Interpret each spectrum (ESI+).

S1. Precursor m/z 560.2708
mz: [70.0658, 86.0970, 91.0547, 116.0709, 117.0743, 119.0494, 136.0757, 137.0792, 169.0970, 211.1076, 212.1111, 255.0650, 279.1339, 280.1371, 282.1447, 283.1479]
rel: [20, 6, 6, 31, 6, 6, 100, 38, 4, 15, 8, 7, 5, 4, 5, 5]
ann: ["C4H8N+", "C5H12N+", "C7H7+", "C5H10NO2+", null, "C8H7O+", "C8H10NO+", null, null, "C10H15N2O3+", null, "C15H11O4+", "C14H19N2O4+", null, "C13H20N3O4+", "C22H19+"]
ID: Ion formula probably C27H38N5O8+. Another ion of the same compound would help confirm this. RT = 8.8 min

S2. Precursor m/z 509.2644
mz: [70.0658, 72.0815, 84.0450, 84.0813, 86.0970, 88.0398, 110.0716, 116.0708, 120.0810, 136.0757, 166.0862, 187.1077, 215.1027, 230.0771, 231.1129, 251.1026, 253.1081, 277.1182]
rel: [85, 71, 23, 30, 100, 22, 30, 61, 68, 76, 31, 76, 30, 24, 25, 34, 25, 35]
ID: Fragments with one fitting formula: 136.0757 C8H10NO+, 120.0810 C8H10N+, 116.0708 C5H10NO2+, 110.0716 C5H8N3+, 88.0398 C3H6NO2+, 86.0970 C5H12N+, 84.0813 C5H10N+, 84.0450 C4H6NO+. No formula scored well. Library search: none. RT = 8.3 min

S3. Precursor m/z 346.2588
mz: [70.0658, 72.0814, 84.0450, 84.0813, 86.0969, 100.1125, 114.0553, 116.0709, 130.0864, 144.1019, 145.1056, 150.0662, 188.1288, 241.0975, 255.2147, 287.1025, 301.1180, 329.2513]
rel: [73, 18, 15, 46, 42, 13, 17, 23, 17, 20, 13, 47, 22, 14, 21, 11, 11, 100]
ann: ["C4H8N+", "C4H10N+", "C4H6NO+", "C5H10N+", "C5H12N+", "C6H14N+", "C5H8NO2+", "C5H10NO2+", "C6H12NO2+", "C7H14NO2+", null, null, "C9H18NO3+ loss of C9H18O2", null, null, null, null, null]
ID: Ion formula probably C18H36NO5+. RT = 8.3 min

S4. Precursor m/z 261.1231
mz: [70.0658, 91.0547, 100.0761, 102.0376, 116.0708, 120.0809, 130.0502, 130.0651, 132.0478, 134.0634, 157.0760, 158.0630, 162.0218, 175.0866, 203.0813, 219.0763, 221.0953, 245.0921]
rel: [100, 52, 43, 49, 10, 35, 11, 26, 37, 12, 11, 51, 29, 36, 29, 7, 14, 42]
ann: ["C4H8N+ loss of C10H9NO3", "C7H7+ loss of C7H10N2O3", "C5H10NO+ loss of C9H7NO2", null, "C5H10NO2+ loss of C9H7NO", "C8H10N+ loss of C6H7NO3", "C5H8NO3+ loss of C9H9N", "C9H8N+ loss of C5H9NO3", null, null, "C10H9N2+ loss of C4H8O3", null, null, "C10H11N2O+ loss of C4H6O2", "C11H11N2O2+ loss of C3H6O", "C11H11N2O3+ loss of C3H6", null, "C13H13N2O3+ loss of CH4"]
ID: [M+H]+ of C14H16N2O3; probably cyclo(tyrosyl-prolyl), O=C1NC(Cc2ccc(O)cc2)C(=O)N2CCCC12 or a near isomer. RT = 8.3 min.
Chance of each structure for C14H16N2O3 [M+H]+: cyclo(tyrosyl-prolyl), O=C1NC(Cc2ccc(O)cc2)C(=O)N2CCCC12 (77%) | something else (23%)

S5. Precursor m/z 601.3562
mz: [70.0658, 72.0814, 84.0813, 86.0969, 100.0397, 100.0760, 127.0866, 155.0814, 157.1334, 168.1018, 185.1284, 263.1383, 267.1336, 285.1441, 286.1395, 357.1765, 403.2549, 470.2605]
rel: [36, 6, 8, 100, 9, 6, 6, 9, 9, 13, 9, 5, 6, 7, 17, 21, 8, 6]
ann: ["C4H8N+", "C4H10N+", "C5H10N+", "C5H12N+", "C4H6NO2+", "C5H10NO+", "C6H11N2O+", "C7H11N2O2+", "C8H17N2O+", "C9H14NO2+", "C9H17N2O2+", null, "C13H19N2O4+", null, "C12H20N3O5+", "C15H25N4O6+", "C18H35N4O6+ loss of C9H14N2O3", "C21H36N5O7+ loss of C6H13NO2"]
ID: Ion C27H49N6O9+, likely [M+H]+ of C27H48N6O9; structure open. This scan alone may not settle the call. RT = 8.4 min.
Chance of each structure for C27H48N6O9 [M+H]+: deferrioxamine E, O=C1CCC(O)=NCCCCCN(O)C(=O)CCC(O)=NCCCCCN(O)C(=O)CCC(O)=NCCCCCN1O (11%) | something else (89%)

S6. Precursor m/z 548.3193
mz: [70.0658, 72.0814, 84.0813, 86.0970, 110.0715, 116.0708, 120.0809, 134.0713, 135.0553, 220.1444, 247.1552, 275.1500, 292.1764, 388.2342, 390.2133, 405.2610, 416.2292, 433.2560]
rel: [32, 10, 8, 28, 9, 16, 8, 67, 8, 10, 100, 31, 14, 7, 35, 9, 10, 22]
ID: Fragments with one fitting formula: 135.0553 C7H7N2O+, 134.0713 C7H8N3+, 120.0809 C8H10N+, 116.0708 C5H10NO2+, 110.0715 C5H8N3+, 86.0970 C5H12N+, 84.0813 C5H10N+. Tentative formulas, best first: C26H42N7O6+ (90% of fragment height). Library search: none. RT = 8.3 min

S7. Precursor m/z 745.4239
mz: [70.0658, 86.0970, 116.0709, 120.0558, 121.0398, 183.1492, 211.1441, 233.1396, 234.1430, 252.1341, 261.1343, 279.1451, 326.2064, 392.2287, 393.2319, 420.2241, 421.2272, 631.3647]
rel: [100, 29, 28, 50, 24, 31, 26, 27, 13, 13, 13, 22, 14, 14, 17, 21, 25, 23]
ann: ["C4H8N+", "C5H12N+", "C5H10NO2+", "C6H6N3+", "C6H5N2O+", "C10H19N2O+", "C11H19N2O2+", null, null, "C12H18N3O3+", null, null, "C14H26N6O3+•", "C18H34NO8+", null, null, null, null]
ID: Ion C36H57N8O9+, likely [M+H]+ of C36H56N8O9; structure open. RT = 8.8 min

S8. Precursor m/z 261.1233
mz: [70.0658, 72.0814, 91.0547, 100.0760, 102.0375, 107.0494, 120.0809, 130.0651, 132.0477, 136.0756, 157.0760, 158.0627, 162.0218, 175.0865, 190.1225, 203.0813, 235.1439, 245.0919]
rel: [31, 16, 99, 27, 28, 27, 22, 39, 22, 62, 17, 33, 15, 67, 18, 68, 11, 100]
ann: ["C4H8N+ loss of C10H9NO3", "C4H10N+ loss of C10H7NO3", "C7H7+ loss of C7H10N2O3", "C5H10NO+ loss of C9H7NO2", null, "C7H7O+ loss of C7H10N2O2", "C8H10N+ loss of C6H7NO3", "C9H8N+ loss of C5H9NO3", null, "C8H10NO+ loss of C6H7NO2", "C10H9N2+ loss of C4H8O3", null, null, "C10H11N2O+ loss of C4H6O2", "C12H16NO+ loss of C2HNO2", "C11H11N2O2+ loss of C3H6O", null, "C13H13N2O3+ loss of CH4"]
ID: Ion C14H17N2O3+, likely [M+H]+ of C14H16N2O3; structure open. RT = 8.3 min

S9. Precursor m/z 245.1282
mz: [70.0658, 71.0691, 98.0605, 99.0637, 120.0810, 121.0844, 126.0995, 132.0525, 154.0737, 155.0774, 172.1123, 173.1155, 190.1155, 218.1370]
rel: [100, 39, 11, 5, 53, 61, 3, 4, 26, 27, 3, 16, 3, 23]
ann: ["C4H8N+ loss of C10H9NO2", null, "C5H8NO+ loss of C9H9NO", null, "C8H10N+ loss of C6H7NO2", null, null, null, "C7H10N2O2+•", null, null, null, null, null]
ID: [M+H]+ of C14H16N2O2; probably cyclo(L-Phe-D-Pro), O=C1NC(Cc2ccccc2)C(=O)N2CCCC12 or a near isomer. Likely class: Carboxylic acids and derivatives. RT = 8.7 min.
Chance of each structure for C14H16N2O2 [M+H]+: cyclo(L-Phe-D-Pro), O=C1NC(Cc2ccccc2)C(=O)N2CCCC12 (88%) | something else (12%)

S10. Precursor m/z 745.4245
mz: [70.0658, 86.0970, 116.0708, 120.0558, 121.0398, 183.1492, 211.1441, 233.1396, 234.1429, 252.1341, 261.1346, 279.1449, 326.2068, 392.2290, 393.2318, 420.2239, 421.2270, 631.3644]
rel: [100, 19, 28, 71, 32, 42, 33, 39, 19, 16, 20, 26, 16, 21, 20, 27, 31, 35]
ann: ["C4H8N+", "C5H12N+", "C5H10NO2+", "C6H6N3+", "C6H5N2O+", "C10H19N2O+", "C11H19N2O2+", null, null, "C12H18N3O3+", null, null, "C14H26N6O3+•", null, null, null, null, null]
ID: Ion C36H57N8O9+, likely [M+H]+ of C36H56N8O9; structure open. RT = 8.7 min

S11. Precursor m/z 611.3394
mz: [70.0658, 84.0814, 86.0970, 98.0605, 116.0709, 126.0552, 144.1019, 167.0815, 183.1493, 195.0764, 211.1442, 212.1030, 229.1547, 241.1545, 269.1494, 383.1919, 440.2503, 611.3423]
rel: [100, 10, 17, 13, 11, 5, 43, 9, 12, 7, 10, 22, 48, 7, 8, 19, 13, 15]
ann: ["C4H8N+", "C5H10N+", "C5H12N+", "C5H8NO+", "C5H10NO2+", "C6H8NO2+", "C7H14NO2+", "C8H11N2O2+", "C10H19N2O+", "C9H11N2O3+", "C11H19N2O2+", "C9H14N3O3+", "C11H21N2O3+", "C12H21N2O3+", "C13H21N2O4+", null, "C20H34N5O6+ loss of C8H13NO3", "C28H47N6O9+ precursor"]
ID: Ion formula probably C28H47N6O9+. RT = 8.4 min

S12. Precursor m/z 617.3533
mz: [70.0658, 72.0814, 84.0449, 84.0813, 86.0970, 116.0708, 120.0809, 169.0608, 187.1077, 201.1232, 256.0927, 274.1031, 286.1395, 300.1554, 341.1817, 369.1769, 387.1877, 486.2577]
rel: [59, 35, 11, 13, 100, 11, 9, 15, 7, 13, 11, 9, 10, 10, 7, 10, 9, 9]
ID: Fragments with one fitting formula: 169.0608 C7H9N2O3+, 120.0809 C8H10N+, 116.0708 C5H10NO2+, 86.0970 C5H12N+, 84.0813 C5H10N+, 84.0449 C4H6NO+. No formula scored well. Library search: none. RT = 8.3 min

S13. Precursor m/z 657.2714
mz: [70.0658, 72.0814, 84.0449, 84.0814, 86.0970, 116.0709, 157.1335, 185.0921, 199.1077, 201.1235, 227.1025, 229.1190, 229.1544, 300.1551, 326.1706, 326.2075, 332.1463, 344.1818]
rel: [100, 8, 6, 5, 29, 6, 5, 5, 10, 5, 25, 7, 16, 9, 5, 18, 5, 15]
ann: ["C4H8N+", "C4H10N+", "C4H6NO+", "C5H10N+", "C5H12N+", "C5H10NO2+", "C8H17N2O+", "C8H13N2O3+", "C9H15N2O3+", "C9H17N2O3+", "C10H15N2O4+", "C10H17N2O4+", "C11H21N2O3+", "C13H22N3O5+", null, "C16H28N3O4+", "C13H22N3O7+", "C15H26N3O6+"]
ID: Ion formula probably C27H41N6O13+. The call may need more than this one scan. RT = 8.7 min

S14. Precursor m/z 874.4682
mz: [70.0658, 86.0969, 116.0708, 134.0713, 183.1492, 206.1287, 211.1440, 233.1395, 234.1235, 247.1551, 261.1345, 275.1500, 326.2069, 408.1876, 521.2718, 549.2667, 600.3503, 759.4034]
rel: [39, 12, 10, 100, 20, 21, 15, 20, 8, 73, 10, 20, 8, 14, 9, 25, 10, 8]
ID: Fragments with one fitting formula: 134.0713 C7H8N3+, 116.0708 C5H10NO2+, 86.0969 C5H12N+. No formula scored well. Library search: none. RT = 8.6 min

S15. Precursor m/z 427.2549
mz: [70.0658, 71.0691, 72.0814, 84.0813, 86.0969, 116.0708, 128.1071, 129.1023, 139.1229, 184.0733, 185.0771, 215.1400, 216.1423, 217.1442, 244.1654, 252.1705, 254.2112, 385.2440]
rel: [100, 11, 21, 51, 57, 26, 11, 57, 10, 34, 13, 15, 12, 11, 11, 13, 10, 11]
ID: Precursor loses C2H2O to 385.2440. Fragments with one fitting formula: 139.1229 C8H15N2+, 129.1023 C6H13N2O+, 128.1071 C7H14NO+, 116.0708 C5H10NO2+, 86.0969 C5H12N+, 84.0813 C5H10N+. No formula scored well. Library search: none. RT = 8.2 min

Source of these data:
Species named by the depositors: Streptomyces
Mass spectrometer: Q Exactive
Extract: methanol
Genotype: wild type
Medium: SY
Study: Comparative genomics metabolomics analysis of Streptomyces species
